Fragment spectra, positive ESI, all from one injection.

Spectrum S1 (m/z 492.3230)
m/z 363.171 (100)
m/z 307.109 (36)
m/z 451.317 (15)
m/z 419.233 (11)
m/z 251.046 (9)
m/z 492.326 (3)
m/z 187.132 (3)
Not annotated. Elutes at 6.9 min.

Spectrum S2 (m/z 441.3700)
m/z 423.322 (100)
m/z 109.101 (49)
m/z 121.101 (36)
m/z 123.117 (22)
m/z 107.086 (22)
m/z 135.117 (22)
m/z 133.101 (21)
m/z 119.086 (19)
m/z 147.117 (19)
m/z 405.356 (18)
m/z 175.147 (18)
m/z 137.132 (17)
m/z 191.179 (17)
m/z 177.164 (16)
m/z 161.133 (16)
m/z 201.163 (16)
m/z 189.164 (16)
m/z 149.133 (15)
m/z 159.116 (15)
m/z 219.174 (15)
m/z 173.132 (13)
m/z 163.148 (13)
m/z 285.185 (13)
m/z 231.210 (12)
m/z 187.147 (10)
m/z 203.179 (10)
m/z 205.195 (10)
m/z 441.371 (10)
Low-mass fragments fit 173.132 C13H17+, 163.148 C12H19+, 161.133 C12H17+, 159.116 C12H15+, 149.133 C11H17+, 147.117 C11H15+, 137.132 C10H17+, 135.117 C10H15+, 133.101 C10H13+, 123.117 C9H15+, 119.086 C9H11+, 109.101 C8H13+, 107.086 C8H11+. Elutes at 6.8 min.

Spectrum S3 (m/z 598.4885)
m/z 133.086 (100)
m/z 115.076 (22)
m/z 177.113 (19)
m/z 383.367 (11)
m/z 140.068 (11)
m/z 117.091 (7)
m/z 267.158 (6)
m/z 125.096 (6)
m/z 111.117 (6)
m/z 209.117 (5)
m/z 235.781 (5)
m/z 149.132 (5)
Low-mass fragments fit 133.086 C6H13O3+, 125.096 C8H13O+, 117.091 C6H13O2+, 115.076 C6H11O2+, 111.117 C8H15+. Elutes at 6.9 min.

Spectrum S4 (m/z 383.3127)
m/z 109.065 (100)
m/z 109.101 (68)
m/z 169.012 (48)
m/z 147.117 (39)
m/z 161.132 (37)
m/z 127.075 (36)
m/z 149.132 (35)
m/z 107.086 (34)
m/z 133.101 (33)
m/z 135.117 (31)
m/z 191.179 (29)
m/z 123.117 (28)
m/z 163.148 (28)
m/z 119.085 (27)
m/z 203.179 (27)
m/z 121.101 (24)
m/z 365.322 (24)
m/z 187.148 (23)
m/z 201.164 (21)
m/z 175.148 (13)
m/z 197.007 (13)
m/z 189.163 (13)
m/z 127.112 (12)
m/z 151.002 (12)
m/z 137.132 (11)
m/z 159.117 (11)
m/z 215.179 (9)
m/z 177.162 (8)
Low-mass fragments fit 163.148 C12H19+, 161.132 C12H17+, 159.117 C12H15+, 149.132 C11H17+, 147.117 C11H15+, 137.132 C10H17+, 135.117 C10H15+, 133.101 C10H13+, 127.112 C8H15O+, 127.075 C7H11O2+, 123.117 C9H15+, 119.085 C9H11+, 109.101 C8H13+, 109.065 C7H9O+, 107.086 C8H11+. Elutes at 6.8 min.

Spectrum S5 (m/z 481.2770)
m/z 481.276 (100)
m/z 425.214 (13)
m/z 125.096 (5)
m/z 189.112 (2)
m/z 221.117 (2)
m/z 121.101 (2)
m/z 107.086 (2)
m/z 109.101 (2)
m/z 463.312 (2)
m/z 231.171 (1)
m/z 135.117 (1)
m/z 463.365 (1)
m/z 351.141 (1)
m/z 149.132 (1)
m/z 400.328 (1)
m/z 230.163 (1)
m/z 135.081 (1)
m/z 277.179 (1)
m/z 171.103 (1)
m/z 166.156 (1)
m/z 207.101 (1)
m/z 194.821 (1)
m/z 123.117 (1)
Low-mass fragments fit 149.132 C11H17+, 135.117 C10H15+, 125.096 C8H13O+, 109.101 C8H13+, 107.086 C8H11+. Elutes at 6.8 min.

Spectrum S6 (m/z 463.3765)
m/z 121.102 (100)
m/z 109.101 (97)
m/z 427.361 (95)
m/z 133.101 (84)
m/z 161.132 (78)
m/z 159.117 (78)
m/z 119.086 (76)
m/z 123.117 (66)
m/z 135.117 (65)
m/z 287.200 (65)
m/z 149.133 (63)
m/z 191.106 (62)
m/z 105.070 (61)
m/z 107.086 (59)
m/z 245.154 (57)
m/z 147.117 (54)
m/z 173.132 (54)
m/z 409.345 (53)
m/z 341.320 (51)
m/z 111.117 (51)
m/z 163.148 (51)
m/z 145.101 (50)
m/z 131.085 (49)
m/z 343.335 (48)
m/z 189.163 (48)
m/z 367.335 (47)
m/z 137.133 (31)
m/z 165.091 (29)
Low-mass fragments fit 173.132 C13H17+, 163.148 C12H19+, 161.132 C12H17+, 159.117 C12H15+, 149.133 C11H17+, 147.117 C11H15+, 145.101 C11H13+, 137.133 C10H17+, 135.117 C10H15+, 133.101 C10H13+, 131.085 C10H11+, 123.117 C9H15+, 119.086 C9H11+, 111.117 C8H15+, 109.101 C8H13+, 107.086 C8H11+, 105.070 C8H9+. Elutes at 6.8 min.

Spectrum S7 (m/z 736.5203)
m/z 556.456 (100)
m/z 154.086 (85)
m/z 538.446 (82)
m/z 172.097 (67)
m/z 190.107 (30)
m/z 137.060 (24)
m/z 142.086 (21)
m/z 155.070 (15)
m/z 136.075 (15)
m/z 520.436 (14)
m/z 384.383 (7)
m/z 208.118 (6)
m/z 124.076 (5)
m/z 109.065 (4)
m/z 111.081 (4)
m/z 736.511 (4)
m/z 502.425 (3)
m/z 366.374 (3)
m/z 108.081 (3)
Low-mass fragments fit 172.097 C8H14NO3+, 155.070 C8H11O3+, 154.086 C8H12NO2+, 142.086 C7H12NO2+, 137.060 C8H9O2+, 136.075 C8H10NO+, 124.076 C7H10NO+. Elutes at 6.8 min.

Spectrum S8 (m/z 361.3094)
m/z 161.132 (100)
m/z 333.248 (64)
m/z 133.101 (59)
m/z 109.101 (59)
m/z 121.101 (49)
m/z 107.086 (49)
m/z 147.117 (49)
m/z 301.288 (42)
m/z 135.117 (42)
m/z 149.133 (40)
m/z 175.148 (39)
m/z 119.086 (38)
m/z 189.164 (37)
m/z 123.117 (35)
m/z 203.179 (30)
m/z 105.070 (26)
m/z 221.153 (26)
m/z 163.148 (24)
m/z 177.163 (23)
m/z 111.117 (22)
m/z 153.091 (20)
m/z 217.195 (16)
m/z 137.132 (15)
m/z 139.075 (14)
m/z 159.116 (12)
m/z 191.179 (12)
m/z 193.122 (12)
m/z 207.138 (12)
Low-mass fragments fit 163.148 C12H19+, 161.132 C12H17+, 159.116 C12H15+, 153.091 C9H13O2+, 149.133 C11H17+, 147.117 C11H15+, 137.132 C10H17+, 135.117 C10H15+, 133.101 C10H13+, 123.117 C9H15+, 119.086 C9H11+, 111.117 C8H15+, 109.101 C8H13+, 107.086 C8H11+, 105.070 C8H9+. Elutes at 6.9 min.

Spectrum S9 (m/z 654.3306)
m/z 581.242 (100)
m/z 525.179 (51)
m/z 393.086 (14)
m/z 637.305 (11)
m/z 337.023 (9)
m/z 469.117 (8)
Unassigned. Elutes at 6.8 min.

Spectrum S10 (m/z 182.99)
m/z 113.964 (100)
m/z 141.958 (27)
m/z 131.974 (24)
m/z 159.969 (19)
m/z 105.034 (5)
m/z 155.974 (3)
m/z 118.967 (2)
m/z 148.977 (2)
Likely inorganic or metal-containing ion. Elutes at 6.8 min.

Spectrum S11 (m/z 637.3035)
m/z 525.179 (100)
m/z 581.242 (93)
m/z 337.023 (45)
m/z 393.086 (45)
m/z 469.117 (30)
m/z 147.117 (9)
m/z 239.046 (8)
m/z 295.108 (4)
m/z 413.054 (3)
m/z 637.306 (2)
Low-mass fragments fit 147.117 C11H15+. Elutes at 6.8 min.

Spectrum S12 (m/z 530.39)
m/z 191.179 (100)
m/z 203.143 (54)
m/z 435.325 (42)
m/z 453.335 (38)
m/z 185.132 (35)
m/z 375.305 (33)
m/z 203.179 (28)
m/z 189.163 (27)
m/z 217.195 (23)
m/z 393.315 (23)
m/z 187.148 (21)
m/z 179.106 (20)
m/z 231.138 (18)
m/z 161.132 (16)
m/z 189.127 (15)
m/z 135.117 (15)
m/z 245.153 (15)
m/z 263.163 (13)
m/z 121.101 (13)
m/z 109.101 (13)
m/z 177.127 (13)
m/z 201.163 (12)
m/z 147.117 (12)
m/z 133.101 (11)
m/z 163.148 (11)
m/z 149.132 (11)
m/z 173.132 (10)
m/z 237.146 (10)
Low-mass fragments fit 173.132 C13H17+, 163.148 C12H19+, 161.132 C12H17+, 149.132 C11H17+, 147.117 C11H15+, 135.117 C10H15+, 133.101 C10H13+, 109.101 C8H13+. Elutes at 6.9 min.

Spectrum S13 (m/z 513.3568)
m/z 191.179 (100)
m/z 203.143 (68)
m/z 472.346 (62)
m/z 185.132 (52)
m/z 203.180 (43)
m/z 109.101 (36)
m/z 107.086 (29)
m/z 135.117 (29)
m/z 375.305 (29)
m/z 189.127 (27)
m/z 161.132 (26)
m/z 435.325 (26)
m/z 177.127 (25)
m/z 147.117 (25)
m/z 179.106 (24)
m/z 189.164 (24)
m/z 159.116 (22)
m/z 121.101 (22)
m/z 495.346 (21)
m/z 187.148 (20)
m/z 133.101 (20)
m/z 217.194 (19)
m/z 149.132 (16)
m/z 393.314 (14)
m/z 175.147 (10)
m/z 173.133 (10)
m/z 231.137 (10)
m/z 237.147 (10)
Low-mass fragments fit 173.133 C13H17+, 161.132 C12H17+, 159.116 C12H15+, 149.132 C11H17+, 147.117 C11H15+, 135.117 C10H15+, 133.101 C10H13+, 109.101 C8H13+, 107.086 C8H11+. Elutes at 6.9 min.

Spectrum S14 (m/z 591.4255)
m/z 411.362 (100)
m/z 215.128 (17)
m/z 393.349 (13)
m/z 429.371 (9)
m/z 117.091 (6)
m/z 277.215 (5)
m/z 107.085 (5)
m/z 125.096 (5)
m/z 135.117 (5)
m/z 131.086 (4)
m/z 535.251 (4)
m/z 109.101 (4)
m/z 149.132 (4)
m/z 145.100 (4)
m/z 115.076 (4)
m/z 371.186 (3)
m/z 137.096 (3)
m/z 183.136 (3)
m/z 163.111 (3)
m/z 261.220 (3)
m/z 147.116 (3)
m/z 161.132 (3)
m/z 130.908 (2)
Low-mass fragments fit 117.091 C6H13O2+, 107.085 C8H11+. Elutes at 6.8 min.

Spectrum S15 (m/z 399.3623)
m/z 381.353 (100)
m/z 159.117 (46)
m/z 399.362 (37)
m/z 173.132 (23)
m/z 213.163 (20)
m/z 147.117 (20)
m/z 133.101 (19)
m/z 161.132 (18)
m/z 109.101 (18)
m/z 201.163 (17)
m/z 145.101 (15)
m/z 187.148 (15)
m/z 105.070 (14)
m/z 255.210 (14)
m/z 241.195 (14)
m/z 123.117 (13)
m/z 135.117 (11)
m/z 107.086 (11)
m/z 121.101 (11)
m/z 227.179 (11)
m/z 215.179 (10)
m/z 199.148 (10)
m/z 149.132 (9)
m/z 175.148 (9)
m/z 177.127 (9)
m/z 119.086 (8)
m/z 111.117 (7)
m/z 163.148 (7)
Low-mass fragments fit 173.132 C13H17+, 163.148 C12H19+, 161.132 C12H17+, 159.117 C12H15+, 149.132 C11H17+, 147.117 C11H15+, 145.101 C11H13+, 135.117 C10H15+, 133.101 C10H13+, 123.117 C9H15+, 119.086 C9H11+, 111.117 C8H15+, 109.101 C8H13+, 107.086 C8H11+, 105.070 C8H9+. Elutes at 6.9 min.

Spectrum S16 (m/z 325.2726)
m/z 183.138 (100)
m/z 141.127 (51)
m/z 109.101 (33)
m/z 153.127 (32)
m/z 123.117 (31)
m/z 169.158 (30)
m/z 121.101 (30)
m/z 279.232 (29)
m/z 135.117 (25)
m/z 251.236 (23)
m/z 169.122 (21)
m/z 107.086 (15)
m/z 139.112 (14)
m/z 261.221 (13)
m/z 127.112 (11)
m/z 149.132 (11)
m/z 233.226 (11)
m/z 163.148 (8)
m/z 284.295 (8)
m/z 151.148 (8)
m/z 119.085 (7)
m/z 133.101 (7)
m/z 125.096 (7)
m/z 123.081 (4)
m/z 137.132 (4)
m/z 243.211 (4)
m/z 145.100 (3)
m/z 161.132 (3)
Low-mass fragments fit 169.158 C11H21O+, 169.122 C10H17O2+, 163.148 C12H19+, 153.127 C10H17O+, 151.148 C11H19+, 149.132 C11H17+, 141.127 C9H17O+, 139.112 C9H15O+, 135.117 C10H15+, 127.112 C8H15O+, 125.096 C8H13O+, 123.117 C9H15+, 119.085 C9H11+, 109.101 C8H13+, 107.086 C8H11+. Elutes at 6.8 min.

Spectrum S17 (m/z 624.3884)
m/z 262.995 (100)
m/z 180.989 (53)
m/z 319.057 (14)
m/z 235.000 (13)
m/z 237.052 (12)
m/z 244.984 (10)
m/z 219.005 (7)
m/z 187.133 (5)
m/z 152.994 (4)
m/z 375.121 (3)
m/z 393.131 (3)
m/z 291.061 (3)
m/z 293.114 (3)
Unassigned. Elutes at 6.8 min.

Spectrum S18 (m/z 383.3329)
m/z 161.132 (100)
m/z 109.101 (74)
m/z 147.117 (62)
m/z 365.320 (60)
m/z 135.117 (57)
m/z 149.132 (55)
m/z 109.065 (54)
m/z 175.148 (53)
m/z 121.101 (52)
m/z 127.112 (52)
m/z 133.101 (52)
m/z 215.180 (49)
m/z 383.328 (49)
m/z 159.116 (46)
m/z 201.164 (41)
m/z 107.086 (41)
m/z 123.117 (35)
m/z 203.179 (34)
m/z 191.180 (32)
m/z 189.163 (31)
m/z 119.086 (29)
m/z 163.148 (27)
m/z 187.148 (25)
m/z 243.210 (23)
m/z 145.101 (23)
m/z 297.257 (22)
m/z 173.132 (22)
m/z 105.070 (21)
Low-mass fragments fit 173.132 C13H17+, 163.148 C12H19+, 161.132 C12H17+, 159.116 C12H15+, 149.132 C11H17+, 147.117 C11H15+, 145.101 C11H13+, 135.117 C10H15+, 133.101 C10H13+, 127.112 C8H15O+, 123.117 C9H15+, 119.086 C9H11+, 109.101 C8H13+, 109.065 C7H9O+, 107.086 C8H11+, 105.070 C8H9+. Elutes at 6.8 min.

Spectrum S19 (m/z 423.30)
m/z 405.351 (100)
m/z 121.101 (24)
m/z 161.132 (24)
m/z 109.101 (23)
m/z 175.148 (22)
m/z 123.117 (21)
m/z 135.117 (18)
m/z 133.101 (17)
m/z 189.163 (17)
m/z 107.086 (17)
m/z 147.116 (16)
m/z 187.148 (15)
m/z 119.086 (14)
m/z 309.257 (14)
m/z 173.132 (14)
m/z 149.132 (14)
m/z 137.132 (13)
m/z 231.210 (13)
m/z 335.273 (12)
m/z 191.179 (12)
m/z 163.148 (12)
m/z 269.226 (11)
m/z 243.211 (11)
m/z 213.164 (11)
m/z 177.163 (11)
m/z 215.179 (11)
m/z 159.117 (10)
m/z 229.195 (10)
Low-mass fragments fit 173.132 C13H17+, 163.148 C12H19+, 161.132 C12H17+, 159.117 C12H15+, 149.132 C11H17+, 147.116 C11H15+, 137.132 C10H17+, 135.117 C10H15+, 133.101 C10H13+, 123.117 C9H15+, 119.086 C9H11+, 109.101 C8H13+, 107.086 C8H11+. Elutes at 6.8 min.

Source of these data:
Listed for the study as a whole: Homo sapiens, Felis catus
Acquired on: qExactive
Sample: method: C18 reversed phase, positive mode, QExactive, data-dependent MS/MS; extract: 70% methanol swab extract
Data set: Fermentation Festival Samples GNPS
